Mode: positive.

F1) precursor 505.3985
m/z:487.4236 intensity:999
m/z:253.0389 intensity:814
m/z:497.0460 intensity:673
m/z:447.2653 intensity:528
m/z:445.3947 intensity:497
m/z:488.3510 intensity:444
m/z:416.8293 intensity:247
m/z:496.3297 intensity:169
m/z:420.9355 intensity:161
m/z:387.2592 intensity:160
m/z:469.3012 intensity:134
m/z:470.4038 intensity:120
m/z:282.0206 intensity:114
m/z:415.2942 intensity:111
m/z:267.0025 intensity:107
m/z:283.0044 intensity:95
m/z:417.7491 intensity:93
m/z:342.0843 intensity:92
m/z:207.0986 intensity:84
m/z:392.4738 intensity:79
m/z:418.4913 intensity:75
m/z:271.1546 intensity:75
Best ion formula, uncertain: C30H53N2O4+. A better scan would help confirm this. Observed at 25.5 min.

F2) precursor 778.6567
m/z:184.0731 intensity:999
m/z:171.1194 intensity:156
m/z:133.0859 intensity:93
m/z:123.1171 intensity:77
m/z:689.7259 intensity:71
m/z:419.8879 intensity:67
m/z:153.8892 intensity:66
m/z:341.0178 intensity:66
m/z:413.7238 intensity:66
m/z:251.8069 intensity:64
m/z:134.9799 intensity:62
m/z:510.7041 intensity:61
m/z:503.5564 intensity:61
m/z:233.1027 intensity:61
Fragments with one fitting formula: 133.0859 C6H13O3+, 123.1171 C9H15+. No confident formula. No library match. Observed at 26.3 min.

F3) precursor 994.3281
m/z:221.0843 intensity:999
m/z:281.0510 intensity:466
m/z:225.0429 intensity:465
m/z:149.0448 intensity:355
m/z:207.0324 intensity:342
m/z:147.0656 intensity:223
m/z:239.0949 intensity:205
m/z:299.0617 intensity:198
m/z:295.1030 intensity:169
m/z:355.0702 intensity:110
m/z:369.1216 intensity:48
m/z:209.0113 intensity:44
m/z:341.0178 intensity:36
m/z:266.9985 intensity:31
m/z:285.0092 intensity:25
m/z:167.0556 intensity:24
Fragments with one fitting formula: 149.0448 C5H9O5+, 147.0656 C6H11O4+. No confident formula. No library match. Observed at 25.4 min.

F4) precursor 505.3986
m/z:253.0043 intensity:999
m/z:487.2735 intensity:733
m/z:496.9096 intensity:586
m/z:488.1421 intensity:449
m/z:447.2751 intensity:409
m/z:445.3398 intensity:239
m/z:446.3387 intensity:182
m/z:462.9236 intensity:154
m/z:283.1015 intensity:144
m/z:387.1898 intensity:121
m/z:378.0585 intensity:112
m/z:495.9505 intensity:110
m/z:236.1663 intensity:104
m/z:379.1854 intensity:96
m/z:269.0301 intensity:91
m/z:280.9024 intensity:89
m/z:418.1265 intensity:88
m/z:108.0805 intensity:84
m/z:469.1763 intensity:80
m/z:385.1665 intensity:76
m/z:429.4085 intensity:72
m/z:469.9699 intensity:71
Best ion formula, uncertain: C30H53N2O4+. A better scan would help confirm this. Observed at 25.7 min.

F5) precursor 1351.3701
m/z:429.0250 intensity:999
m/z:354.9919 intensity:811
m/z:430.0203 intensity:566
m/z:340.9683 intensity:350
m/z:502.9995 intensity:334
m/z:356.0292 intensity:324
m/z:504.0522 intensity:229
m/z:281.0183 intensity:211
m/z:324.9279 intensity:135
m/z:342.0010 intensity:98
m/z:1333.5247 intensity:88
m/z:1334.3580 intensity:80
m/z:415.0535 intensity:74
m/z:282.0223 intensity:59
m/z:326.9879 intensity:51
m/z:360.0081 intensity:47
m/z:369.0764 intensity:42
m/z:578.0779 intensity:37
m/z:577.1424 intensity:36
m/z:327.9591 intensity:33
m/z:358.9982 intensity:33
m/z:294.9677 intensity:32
Likely siloxane background ion. A better scan would help confirm this. Observed at 26.4 min.

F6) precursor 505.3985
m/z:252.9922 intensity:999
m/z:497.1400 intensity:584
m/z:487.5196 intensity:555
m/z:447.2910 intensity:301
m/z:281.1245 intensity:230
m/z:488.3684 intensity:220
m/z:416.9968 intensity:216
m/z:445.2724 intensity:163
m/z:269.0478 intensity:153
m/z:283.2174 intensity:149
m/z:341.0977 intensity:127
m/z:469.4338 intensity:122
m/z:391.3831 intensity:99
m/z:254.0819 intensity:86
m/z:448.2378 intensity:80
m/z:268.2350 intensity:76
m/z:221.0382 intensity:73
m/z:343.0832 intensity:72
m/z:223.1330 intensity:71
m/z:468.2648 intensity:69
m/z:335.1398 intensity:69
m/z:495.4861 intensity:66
Best ion formula, uncertain: C30H53N2O4+. A better scan would help confirm this. Much of the strong signal is not assigned to this ion. Observed at 26.5 min.

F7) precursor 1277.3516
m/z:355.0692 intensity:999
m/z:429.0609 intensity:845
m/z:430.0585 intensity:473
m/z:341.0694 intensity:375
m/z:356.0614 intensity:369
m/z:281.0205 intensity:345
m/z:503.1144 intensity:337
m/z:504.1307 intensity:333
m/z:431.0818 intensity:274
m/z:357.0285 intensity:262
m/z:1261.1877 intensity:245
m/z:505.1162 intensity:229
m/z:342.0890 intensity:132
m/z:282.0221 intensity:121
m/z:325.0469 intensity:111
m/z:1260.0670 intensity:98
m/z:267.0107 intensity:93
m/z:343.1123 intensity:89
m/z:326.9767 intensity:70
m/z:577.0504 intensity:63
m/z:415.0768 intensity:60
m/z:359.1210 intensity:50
Likely siloxane background ion. A better scan would help confirm this. Observed at 26.1 min.

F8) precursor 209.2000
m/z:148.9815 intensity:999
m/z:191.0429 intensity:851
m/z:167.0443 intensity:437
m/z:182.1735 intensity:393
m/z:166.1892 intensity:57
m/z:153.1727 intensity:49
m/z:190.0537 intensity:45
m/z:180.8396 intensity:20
Best ion formula, uncertain: C13H25N2+. A better scan would help confirm this. Much of the strong signal is not assigned to this ion. Observed at 25.9 min.

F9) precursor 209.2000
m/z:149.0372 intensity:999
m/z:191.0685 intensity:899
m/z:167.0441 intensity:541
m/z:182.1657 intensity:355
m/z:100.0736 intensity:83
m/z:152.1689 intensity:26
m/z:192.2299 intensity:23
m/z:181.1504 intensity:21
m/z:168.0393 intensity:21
Best ion formula, uncertain: C13H25N2+. A better scan would help confirm this. Much of the strong signal is not assigned to this ion. Observed at 26.2 min.

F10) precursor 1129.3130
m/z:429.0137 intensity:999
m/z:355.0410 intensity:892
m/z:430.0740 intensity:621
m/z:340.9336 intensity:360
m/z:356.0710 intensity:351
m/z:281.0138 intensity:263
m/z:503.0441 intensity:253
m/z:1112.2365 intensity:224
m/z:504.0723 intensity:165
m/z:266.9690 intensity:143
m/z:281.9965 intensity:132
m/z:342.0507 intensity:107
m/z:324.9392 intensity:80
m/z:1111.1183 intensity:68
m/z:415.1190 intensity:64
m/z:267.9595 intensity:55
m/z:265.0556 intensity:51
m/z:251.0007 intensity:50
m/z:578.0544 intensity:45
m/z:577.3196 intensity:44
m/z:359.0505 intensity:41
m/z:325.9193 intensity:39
Likely siloxane background ion. A better scan would help confirm this. Observed at 25.4 min.

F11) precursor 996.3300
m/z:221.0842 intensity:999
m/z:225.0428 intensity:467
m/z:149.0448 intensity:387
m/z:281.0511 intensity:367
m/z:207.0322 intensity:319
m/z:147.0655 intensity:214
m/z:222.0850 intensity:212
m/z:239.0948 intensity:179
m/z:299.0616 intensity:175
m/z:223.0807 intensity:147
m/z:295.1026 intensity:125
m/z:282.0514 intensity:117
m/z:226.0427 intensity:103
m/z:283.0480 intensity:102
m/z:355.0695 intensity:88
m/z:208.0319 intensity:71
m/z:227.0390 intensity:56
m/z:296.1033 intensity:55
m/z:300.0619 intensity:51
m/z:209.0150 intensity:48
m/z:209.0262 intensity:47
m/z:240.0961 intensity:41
Fragments with one fitting formula: 149.0448 C5H9O5+, 147.0655 C6H11O4+. No confident formula. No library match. Observed at 25.4 min.

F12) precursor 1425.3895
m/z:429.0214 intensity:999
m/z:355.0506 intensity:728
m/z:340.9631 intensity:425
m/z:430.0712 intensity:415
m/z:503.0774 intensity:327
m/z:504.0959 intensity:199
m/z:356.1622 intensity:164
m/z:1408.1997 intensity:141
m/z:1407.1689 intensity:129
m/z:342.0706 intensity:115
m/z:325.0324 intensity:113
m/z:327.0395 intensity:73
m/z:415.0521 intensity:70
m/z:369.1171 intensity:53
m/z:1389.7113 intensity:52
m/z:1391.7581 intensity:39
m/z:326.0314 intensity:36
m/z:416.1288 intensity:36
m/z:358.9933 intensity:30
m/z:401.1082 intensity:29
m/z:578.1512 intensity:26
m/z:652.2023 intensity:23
Likely siloxane background ion. A better scan would help confirm this. Observed at 26.7 min.

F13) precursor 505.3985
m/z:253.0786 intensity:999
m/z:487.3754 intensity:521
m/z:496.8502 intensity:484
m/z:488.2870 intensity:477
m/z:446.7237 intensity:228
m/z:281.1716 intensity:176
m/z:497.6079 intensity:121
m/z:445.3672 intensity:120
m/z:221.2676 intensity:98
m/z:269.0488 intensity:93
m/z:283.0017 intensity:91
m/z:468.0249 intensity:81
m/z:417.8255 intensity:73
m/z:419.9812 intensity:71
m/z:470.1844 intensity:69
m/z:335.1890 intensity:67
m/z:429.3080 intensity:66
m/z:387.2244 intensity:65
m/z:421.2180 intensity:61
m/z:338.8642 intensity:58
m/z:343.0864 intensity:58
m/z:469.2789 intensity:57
Likely siloxane background ion. A better scan would help confirm this. Observed at 26.2 min.

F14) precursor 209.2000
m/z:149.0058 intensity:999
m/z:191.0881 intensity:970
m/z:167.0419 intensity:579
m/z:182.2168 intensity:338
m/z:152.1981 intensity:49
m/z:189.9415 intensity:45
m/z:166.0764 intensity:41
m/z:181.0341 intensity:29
Best ion formula, uncertain: C13H25N2+. A better scan would help confirm this. Much of the strong signal is not assigned to this ion. Observed at 26.7 min.

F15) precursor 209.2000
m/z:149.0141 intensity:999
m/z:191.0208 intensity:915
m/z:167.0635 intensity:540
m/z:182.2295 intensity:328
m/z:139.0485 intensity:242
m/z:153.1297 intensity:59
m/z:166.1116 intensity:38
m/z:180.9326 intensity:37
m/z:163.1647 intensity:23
Best ion formula, uncertain: C13H25N2+. A better scan would help confirm this. Much of the strong signal is not assigned to this ion. Observed at 26.3 min.

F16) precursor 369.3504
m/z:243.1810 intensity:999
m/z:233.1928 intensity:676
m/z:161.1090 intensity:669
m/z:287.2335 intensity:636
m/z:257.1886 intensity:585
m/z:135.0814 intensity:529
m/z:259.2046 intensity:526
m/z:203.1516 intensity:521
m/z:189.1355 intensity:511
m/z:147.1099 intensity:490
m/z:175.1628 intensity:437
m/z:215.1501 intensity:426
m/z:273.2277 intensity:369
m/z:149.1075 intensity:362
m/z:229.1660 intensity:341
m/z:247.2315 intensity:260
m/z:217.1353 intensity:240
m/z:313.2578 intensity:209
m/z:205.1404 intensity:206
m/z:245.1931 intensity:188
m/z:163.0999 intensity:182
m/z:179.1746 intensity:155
The ion is C27H45+. A better scan would help confirm this. Much of the strong signal is not assigned to this ion. Observed at 26.6 min.

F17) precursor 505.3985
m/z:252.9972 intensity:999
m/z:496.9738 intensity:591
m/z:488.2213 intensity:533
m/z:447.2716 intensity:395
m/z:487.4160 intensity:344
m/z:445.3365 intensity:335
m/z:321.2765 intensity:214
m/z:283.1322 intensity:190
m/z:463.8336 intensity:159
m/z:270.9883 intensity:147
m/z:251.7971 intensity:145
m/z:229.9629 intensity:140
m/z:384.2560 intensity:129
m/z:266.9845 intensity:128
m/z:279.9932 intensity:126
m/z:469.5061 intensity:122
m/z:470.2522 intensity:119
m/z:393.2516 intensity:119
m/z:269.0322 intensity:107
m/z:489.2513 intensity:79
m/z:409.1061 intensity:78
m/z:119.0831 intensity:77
Best ion formula, uncertain: C30H53N2O4+. A better scan would help confirm this. Much of the strong signal is not assigned to this ion. Observed at 26.8 min.

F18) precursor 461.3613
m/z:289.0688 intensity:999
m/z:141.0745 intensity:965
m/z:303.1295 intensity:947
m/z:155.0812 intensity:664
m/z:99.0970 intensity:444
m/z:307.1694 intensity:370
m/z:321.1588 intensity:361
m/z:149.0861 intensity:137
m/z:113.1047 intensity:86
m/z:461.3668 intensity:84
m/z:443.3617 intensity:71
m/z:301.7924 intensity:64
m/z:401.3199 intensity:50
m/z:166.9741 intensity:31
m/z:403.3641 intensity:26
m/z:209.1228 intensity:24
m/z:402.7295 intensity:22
The ion is C29H49O4+. A better scan would help confirm this. Much of the strong signal is not assigned to this ion. Observed at 26.3 min.

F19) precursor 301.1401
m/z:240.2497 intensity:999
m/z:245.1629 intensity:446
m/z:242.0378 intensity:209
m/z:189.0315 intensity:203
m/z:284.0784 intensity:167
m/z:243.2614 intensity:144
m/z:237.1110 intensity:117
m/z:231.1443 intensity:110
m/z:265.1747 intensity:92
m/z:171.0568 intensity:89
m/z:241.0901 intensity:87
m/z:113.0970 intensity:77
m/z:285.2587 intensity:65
Best ion formula, uncertain: C16H22NaO4+. A better scan would help confirm this. Observed at 26.1 min.

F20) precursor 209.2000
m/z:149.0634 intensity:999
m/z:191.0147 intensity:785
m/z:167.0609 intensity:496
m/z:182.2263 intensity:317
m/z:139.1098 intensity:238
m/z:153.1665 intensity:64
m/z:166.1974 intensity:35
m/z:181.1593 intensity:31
Best ion formula, uncertain: C13H25N2+. A better scan would help confirm this. Much of the strong signal is not assigned to this ion. Observed at 25.6 min.

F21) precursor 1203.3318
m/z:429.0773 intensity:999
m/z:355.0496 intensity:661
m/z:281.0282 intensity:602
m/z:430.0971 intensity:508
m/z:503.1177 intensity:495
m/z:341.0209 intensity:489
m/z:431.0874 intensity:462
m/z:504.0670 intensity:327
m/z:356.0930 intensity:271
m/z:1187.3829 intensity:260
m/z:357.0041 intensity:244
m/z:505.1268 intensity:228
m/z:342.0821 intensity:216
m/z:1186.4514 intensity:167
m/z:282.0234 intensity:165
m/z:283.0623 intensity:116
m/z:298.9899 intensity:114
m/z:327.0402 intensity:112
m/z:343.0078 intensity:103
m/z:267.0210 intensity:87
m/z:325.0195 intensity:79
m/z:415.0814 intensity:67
Likely siloxane background ion. A better scan would help confirm this. Observed at 25.8 min.

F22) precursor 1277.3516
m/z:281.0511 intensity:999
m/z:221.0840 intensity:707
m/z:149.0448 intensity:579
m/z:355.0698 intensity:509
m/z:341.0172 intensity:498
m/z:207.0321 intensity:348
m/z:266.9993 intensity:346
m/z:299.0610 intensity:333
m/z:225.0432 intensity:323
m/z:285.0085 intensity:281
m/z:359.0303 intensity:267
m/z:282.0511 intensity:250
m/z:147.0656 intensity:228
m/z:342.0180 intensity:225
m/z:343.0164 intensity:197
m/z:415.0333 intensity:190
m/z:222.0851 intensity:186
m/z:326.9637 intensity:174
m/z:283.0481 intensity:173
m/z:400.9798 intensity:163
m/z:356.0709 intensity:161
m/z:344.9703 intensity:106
Fragments with one fitting formula: 149.0448 C5H9O5+, 147.0656 C6H11O4+. No confident formula. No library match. Observed at 26.1 min.

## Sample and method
Sample origin: Homo sapiens
Mass spectrometer: LTQ Velos ETD
Preparation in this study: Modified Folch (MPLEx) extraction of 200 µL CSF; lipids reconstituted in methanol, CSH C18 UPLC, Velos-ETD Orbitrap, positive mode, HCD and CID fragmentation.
This injection: material: cerebrospinal fluid; clinical group: reference population (no known metabolic disease); method: lipidomics LC-MS/MS positive mode
Study: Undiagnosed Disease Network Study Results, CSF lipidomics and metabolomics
